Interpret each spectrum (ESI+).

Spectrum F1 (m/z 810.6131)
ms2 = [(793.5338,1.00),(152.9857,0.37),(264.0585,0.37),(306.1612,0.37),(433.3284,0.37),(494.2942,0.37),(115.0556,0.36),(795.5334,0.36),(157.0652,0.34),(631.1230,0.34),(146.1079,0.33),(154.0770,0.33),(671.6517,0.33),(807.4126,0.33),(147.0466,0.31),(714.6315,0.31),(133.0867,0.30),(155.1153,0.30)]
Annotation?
Tentative composition C46H84NO10+. This ion alone may not settle the call. RT 6.4 min.

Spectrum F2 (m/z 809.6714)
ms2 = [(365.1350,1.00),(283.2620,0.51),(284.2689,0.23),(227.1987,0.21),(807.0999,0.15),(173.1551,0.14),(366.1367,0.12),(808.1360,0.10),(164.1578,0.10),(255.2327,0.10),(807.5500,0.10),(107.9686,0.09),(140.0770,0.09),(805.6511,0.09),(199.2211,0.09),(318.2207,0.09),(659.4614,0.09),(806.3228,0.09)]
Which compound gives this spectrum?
Tentative composition C56H86N2Na+. This ion alone may not settle the call. RT 9.2 min.

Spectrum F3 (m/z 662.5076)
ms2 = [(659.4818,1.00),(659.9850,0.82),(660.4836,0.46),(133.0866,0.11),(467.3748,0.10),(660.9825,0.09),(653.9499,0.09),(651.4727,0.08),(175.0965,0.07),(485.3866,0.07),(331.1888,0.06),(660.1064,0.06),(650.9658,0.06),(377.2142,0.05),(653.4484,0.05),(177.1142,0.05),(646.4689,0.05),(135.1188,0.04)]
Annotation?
Tentative composition C36H70NO9+. What was isolated is the M+2 isotope of that ion. RT 8.2 min.

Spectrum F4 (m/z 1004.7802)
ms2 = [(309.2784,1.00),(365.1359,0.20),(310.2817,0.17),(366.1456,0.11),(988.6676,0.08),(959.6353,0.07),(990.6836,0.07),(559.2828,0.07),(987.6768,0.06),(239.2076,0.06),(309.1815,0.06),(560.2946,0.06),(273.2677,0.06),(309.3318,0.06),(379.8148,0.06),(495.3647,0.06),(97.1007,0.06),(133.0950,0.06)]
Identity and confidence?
Tentative composition C61H107NNaO8+. This ion alone may not settle the call. RT 7.5 min.
Peak formulas, by exact mass: 309.2784 = C20H37O2+ | 97.1007 = C7H13+

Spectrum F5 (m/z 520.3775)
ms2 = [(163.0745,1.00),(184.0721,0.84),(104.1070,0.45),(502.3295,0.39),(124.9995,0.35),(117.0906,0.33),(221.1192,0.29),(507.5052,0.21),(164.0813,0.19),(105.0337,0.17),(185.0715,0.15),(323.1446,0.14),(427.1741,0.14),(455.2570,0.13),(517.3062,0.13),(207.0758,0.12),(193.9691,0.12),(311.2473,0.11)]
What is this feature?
Tentative composition C27H55NO6P+. RT 5.7 min.
Peak formulas, by exact mass: 207.0758 = C8H16O4P+ | 184.0721 = C5H15NO4P+ | 163.0745 = C10H11O2+ | 124.9995 = C2H6O4P+ | 117.0906 = C6H13O2+ | 105.0337 = C7H5O+ | 104.1070 = C5H14NO+

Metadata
Species: Homo sapiens
Acquired on: maXis
Material: skin swab
Project: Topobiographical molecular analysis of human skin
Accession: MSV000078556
